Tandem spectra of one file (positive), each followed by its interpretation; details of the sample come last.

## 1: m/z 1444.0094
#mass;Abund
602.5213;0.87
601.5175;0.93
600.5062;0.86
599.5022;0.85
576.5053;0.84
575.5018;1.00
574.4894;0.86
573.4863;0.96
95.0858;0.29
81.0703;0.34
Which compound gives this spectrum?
Ion formula C79H146NO17P2+; adduct and structure open. The selected precursor is its M+1 isotope peak. It comes off at 15.5 min. Collision energy 25.

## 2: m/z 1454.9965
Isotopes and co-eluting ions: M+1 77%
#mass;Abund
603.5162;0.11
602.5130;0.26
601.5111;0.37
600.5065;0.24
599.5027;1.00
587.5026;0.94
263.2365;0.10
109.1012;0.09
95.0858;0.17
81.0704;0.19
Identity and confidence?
By mass alone: 109.1012 C8H13+, 95.0858 C7H11+, 81.0704 C6H9+. Formula: undetermined. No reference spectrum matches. It comes off at 15.3 min. Collision energy 25.

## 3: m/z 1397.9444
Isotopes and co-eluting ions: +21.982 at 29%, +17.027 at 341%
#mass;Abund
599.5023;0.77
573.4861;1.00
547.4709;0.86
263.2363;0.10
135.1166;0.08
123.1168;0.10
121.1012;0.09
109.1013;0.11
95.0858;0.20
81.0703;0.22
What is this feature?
Ion formula C77H139O17P2+; adduct and structure open. Some main peaks are unassigned, so the spectrum may be mixed. It comes off at 14.9 min. Collision energy 25.

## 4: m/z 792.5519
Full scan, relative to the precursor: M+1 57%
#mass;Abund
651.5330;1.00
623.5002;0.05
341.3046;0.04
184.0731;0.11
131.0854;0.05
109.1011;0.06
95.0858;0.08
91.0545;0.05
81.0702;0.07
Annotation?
Ion formula C45H79NO8P+; adduct and structure open. It comes off at 14.7 min. Collision energy 25.

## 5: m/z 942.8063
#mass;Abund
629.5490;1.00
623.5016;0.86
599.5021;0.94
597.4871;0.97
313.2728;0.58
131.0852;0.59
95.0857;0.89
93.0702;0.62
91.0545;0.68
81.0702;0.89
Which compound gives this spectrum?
By mass alone: 131.0852 C10H11+, 95.0857 C7H11+, 93.0702 C7H9+, 91.0545 C7H7+, 81.0702 C6H9+. Possible markers: 91.0545 (benzyl or tropylium). Formula: undetermined. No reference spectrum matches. The spectrum may be mixed. It comes off at 15.5 min. Collision energy 25.

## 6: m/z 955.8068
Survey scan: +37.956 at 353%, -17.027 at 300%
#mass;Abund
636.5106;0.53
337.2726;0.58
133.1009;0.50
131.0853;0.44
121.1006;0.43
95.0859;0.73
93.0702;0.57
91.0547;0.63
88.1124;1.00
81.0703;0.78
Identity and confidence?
By mass alone: 133.1009 C10H13+, 131.0853 C10H11+, 95.0859 C7H11+, 93.0702 C7H9+, 91.0547 C7H7+, 88.1124 C5H14N+, 81.0703 C6H9+. Possible markers: 91.0547 (benzyl or tropylium). Formula: undetermined. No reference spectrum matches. It comes off at 14.9 min. Collision energy 25.

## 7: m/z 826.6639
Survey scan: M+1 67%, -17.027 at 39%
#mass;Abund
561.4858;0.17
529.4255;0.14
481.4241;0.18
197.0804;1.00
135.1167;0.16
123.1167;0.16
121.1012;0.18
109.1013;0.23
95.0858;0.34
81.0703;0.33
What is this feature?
By mass alone: 135.1167 C10H15+, 123.1167 C9H15+, 121.1012 C9H13+, 109.1013 C8H13+, 95.0858 C7H11+, 81.0703 C6H9+. Formula: undetermined. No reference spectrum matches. It comes off at 14.9 min. Collision energy 25.

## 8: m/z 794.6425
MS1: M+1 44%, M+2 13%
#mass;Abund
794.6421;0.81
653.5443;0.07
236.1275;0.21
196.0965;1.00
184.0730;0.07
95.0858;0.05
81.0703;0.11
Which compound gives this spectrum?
By mass alone: 95.0858 C7H11+, 81.0703 C6H9+. Formula: undetermined. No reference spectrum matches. It comes off at 15.0 min. Collision energy 25.

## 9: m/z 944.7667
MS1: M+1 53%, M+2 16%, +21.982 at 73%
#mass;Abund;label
649.5090;0.31;C42H67NO4+•
648.5050;0.25;
647.4945;0.29;C42H65NO4+•
599.4936;0.95;C38H65NO4+•
598.4904;1.00;
597.4864;0.32;C39H65O4+
121.1011;0.26;C9H13+
95.0858;0.39;C7H11+
93.0701;0.31;C7H9+
81.0703;0.46;C6H9+
Identity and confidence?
Ion formula C61H102NO6+; adduct and structure open. Class: Glycerolipids. A better scan would help confirm this. It comes off at 15.0 min. Collision energy 25.

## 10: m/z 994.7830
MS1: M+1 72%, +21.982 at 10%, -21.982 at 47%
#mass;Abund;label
649.5115;0.94;
648.5057;1.00;
647.4960;0.56;
121.1012;0.53;C9H13+
107.0858;0.46;C8H11+
102.1279;0.63;
95.0858;0.68;C7H11+
93.0702;0.75;C7H9+
91.0545;0.63;C7H7+
81.0703;0.67;C6H9+
What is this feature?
Ion formula C65H104NO6+; adduct and structure open. Class: Glycerolipids. It comes off at 14.8 min. Collision energy 25.

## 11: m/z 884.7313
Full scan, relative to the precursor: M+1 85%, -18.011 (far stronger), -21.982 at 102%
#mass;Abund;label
575.5015;1.00;C35H68NaO4+
573.4860;0.16;C35H66NaO4+
239.2360;0.04;
123.1166;0.05;C9H15+
109.1012;0.06;C8H13+
95.0858;0.10;C7H11+
88.1124;0.09;C5H14N+
81.0702;0.08;C6H9+
Identity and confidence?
Ion formula probably C53H99NNaO7+. Another ion of the same compound would help confirm this. It comes off at 15.0 min. Collision energy 25.

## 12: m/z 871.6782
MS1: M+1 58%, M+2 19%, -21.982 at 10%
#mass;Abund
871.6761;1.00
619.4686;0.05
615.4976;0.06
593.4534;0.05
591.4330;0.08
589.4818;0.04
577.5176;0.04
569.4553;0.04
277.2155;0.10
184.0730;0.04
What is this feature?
Formula: undetermined. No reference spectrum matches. It comes off at 14.9 min. Collision energy 25.

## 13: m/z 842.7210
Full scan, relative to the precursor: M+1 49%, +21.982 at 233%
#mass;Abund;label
599.4957;0.72;
598.4932;0.47;
573.4772;0.81;C36H63NO4+•
572.4747;0.61;
547.4619;0.66;C34H61NO4+•
546.4591;0.70;
545.4489;1.00;
544.4439;0.81;
95.0858;0.64;C7H11+
81.0704;0.71;C6H9+
Best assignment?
Ion formula C53H96NO6+; adduct and structure open. Class: Glycerolipids. It comes off at 14.8 min. Collision energy 25.

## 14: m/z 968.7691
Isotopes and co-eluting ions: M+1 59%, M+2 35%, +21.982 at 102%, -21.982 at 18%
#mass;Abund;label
623.4937;0.81;C40H65NO4+•
622.4887;0.66;
621.4831;0.48;
119.0854;0.51;C9H11+
102.1281;0.52;
95.0858;0.78;C7H11+
93.0704;0.59;C7H9+
91.0546;0.71;C7H7+
81.0703;1.00;C6H9+
79.0546;0.50;C6H7+
What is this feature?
Ion formula C63H102NO6+; adduct and structure open. Class: Glycerolipids. A better scan would help confirm this. It comes off at 14.7 min. Collision energy 25.

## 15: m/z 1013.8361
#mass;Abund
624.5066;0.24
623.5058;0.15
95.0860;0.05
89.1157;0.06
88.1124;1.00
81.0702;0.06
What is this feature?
By mass alone: 88.1124 C5H14N+, 81.0702 C6H9+. Formula: undetermined. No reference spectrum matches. It comes off at 15.4 min. Collision energy 25.

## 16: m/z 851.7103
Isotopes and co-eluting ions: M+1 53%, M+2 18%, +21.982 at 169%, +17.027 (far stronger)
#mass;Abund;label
851.7103;1.00;C55H95O6+ precursor
833.6997;0.09;C55H93O5+
599.5024;0.17;C39H67O4+
597.4869;0.09;C39H65O4+
571.4708;0.33;C37H63O4+
497.4343;0.11;C34H57O2+
337.2729;0.12;C21H37O3+
109.1013;0.08;C8H13+
95.0858;0.15;C7H11+
81.0703;0.16;C6H9+
What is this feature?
Ion C55H95O6+, likely [M+H]+ of C55H94O6; structure open. Class: Glycerolipids. It comes off at 15.4 min. Collision energy 25.

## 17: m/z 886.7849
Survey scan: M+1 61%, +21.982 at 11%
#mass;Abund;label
599.5026;0.25;C39H67O4+
88.1124;1.00;
What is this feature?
Ion formula C56H104NO6+; adduct and structure open. Class: Glycerolipids. A better scan would help confirm this. It comes off at 15.3 min. Collision energy 25.

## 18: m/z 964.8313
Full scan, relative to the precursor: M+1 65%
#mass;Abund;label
88.1124;1.00;C5H14N+
Identity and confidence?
Ion formula probably C62H110NO6+. A better scan would help confirm this. It comes off at 15.5 min. Collision energy 25.

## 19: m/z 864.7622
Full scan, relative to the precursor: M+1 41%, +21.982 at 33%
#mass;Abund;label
591.4976;0.87;C37H67O5+
573.4869;0.14;
551.5023;1.00;C35H67O4+
313.2727;0.11;
279.2314;0.15;C18H31O2+
261.2206;0.14;C18H29O+
239.2364;0.12;C16H31O+
109.1013;0.11;C8H13+
95.0858;0.18;C7H11+
81.0704;0.15;C6H9+
Which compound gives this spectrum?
Ion formula probably C53H102NO7+. It comes off at 15.4 min. Collision energy 25.

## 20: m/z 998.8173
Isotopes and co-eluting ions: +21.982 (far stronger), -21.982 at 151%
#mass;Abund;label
719.4889;0.20;
718.4834;0.18;
671.4904;0.70;C44H65NO4+•
670.4874;0.58;C44H64NO4+
669.4797;0.17;
649.5106;0.16;C42H67NO4+•
648.5076;0.17;
111.0778;0.20;
102.1279;1.00;
75.1004;0.30;
What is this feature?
Ion formula probably C65H108NO6+. Class: Glycerolipids. It comes off at 15.1 min. Collision energy 25.

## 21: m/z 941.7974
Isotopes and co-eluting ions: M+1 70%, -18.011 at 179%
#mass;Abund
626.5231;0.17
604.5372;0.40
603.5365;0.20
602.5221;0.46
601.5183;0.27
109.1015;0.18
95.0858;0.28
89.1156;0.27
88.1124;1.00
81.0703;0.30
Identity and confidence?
By mass alone: 109.1015 C8H13+, 95.0858 C7H11+, 88.1124 C5H14N+, 81.0703 C6H9+. Formula: undetermined. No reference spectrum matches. It comes off at 15.5 min. Collision energy 25.

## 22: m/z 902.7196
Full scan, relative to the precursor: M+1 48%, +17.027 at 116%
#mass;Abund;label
605.5439;0.19;C41H74K+
603.5331;1.00;C39H71O4+
601.5188;0.21;C39H69O4+
597.4865;0.19;C34H70KO5+
557.4553;0.25;
337.2729;0.18;C21H37O3+
121.1012;0.21;C9H13+
109.1012;0.19;C8H13+
95.0858;0.34;C7H11+
81.0703;0.38;C6H9+
Best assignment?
Ion formula probably C53H101KNO7+. Another ion of the same compound would help confirm this. It comes off at 14.7 min. Collision energy 25.

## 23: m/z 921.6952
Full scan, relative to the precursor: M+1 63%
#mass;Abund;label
921.6935;1.00;C59H94NaO6+ precursor
669.4844;0.07;C43H66NaO4+
647.5029;0.02;
641.4496;0.05;
619.4688;0.02;C39H64NaO4+
593.4532;0.08;C37H62NaO4+
571.4705;0.04;
351.2286;0.03;C22H32NaO2+
95.0857;0.02;C7H11+
81.0704;0.03;C6H9+
Which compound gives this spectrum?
Ion formula probably C59H94NaO6+. It comes off at 15.0 min. Collision energy 25.

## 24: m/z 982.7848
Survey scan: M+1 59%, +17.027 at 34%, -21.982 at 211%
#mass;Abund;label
685.5171;0.39;C46H69O4+
649.5178;1.00;C43H69O4+
635.5020;0.63;C42H67O4+
197.0803;0.45;C10H13O4+
131.0854;0.41;C10H11+
121.1012;0.36;C9H13+
95.0858;0.58;C7H11+
93.0702;0.38;C7H9+
91.0545;0.40;C7H7+
81.0703;0.64;C6H9+
Annotation?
Ion formula probably C64H104NO6+. It comes off at 15.3 min. Collision energy 25.

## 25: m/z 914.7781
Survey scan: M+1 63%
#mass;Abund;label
601.5180;1.00;C39H69O4+
599.5024;0.25;C39H67O4+
597.4862;0.07;C39H65O4+
379.2832;0.07;C23H39O4+
339.2884;0.17;C21H39O3+
337.2726;0.18;
121.1012;0.07;C9H13+
109.1013;0.06;C8H13+
95.0858;0.11;C7H11+
81.0703;0.10;C6H9+
Identity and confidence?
Ion C57H104NO7+, likely [M+NH4]+ of C57H100O7; structure open. Class: Glycerolipids. It comes off at 15.2 min. Collision energy 25.

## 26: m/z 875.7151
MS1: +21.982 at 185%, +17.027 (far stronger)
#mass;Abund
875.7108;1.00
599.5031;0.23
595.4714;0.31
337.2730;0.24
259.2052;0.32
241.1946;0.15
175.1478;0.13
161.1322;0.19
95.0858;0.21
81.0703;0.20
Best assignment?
By mass alone: 161.1322 C12H17+, 95.0858 C7H11+, 81.0703 C6H9+. Formula: undetermined. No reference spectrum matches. It comes off at 15.1 min. Collision energy 25.

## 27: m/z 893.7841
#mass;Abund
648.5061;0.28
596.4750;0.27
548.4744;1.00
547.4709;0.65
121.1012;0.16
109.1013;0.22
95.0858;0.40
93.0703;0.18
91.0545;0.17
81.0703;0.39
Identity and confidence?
By mass alone: 121.1012 C9H13+, 109.1013 C8H13+, 95.0858 C7H11+, 93.0703 C7H9+, 91.0545 C7H7+, 81.0703 C6H9+. Possible markers: 91.0545 (benzyl or tropylium). Formula: undetermined. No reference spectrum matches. The spectrum may be mixed. It comes off at 15.5 min. Collision energy 25.

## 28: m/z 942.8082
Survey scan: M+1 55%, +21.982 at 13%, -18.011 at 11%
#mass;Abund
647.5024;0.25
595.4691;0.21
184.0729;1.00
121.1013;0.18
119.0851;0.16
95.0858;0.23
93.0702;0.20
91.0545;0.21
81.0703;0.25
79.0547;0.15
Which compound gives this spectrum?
By mass alone: 121.1013 C9H13+, 119.0851 C9H11+, 95.0858 C7H11+, 93.0702 C7H9+, 91.0545 C7H7+, 81.0703 C6H9+, 79.0547 C6H7+. Possible markers: 91.0545 (benzyl or tropylium). Formula: undetermined. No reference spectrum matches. It comes off at 14.9 min. Collision energy 25.

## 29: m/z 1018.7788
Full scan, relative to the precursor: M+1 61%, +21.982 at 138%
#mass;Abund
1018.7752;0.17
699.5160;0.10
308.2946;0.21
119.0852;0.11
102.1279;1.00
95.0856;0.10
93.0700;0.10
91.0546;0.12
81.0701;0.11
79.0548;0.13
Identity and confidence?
Ion formula probably C67H102NO6+. The selected precursor is its M+2 isotope peak. It comes off at 14.7 min. Collision energy 25.

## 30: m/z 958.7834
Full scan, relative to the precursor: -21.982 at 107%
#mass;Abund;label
605.5487;0.45;C39H73O4+
599.5038;0.34;C39H67O4+
121.1011;0.30;C9H13+
109.1011;0.35;C8H13+
102.1280;0.54;
95.0858;0.55;C7H11+
93.0701;0.30;C7H9+
91.0545;0.31;C7H7+
88.1124;1.00;
81.0704;0.45;C6H9+
Annotation?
Ion formula probably C62H104NO6+. It comes off at 15.3 min. Collision energy 25.

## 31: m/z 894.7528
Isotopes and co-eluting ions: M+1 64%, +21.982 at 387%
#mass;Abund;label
614.4805;0.16;C38H64NO5+
600.5069;1.00;
599.5049;0.47;C39H67O4+
337.2700;0.17;
301.2382;0.20;C17H33O4+
123.1169;0.12;C9H15+
109.1014;0.15;C8H13+
95.0859;0.28;C7H11+
93.0702;0.11;C7H9+
81.0702;0.24;C6H9+
Best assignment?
Ion formula C57H100NO6+; adduct and structure open. Class: Glycerolipids. It comes off at 14.9 min. Collision energy 25.

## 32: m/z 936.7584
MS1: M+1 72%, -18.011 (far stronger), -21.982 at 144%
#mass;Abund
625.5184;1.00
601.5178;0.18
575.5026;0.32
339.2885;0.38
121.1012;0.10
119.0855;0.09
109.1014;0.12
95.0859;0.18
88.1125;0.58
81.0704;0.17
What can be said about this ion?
By mass alone: 121.1012 C9H13+, 119.0855 C9H11+, 109.1014 C8H13+, 95.0859 C7H11+, 88.1125 C5H14N+, 81.0704 C6H9+. Formula: undetermined. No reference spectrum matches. It comes off at 15.3 min. Collision energy 25.

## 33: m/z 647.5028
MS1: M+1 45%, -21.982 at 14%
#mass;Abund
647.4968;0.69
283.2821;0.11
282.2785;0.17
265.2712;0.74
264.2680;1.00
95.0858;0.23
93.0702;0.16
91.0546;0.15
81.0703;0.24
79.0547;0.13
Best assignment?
By mass alone: 95.0858 C7H11+, 93.0702 C7H9+, 91.0546 C7H7+, 81.0703 C6H9+, 79.0547 C6H7+. Possible markers: 91.0546 (benzyl or tropylium). Formula: undetermined. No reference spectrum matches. It comes off at 14.9 min. Collision energy 25.

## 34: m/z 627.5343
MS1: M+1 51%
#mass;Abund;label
627.5332;1.00;C41H71O4+ precursor
291.2674;0.08;C20H35O+
123.1167;0.12;C9H15+
121.1011;0.10;C9H13+
109.1012;0.16;C8H13+
107.0855;0.07;C8H11+
95.0858;0.31;C7H11+
93.0701;0.08;C7H9+
83.0859;0.07;C6H11+
81.0703;0.32;C6H9+
Which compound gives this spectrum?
Ion C41H71O4+, likely [M+H-H2O]+ of C41H72O5; structure open. Class: Glycerolipids. It comes off at 15.5 min. Collision energy 25.

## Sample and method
Species: Mus musculus
Instrument: Thermo Q Exactive Plus Orbitrap
Study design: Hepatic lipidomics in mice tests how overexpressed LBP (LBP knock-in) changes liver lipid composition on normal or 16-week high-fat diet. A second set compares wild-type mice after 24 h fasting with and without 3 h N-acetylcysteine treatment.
This injection: treatment: 24 h fasting, no NAC; method: positive mode, reversed phase C18; genotype: wild type; material: liver; chromatography: Reversed phase; ACQUITY UPLC CSH C18 (100 x 2.1mm,1.7um)
Data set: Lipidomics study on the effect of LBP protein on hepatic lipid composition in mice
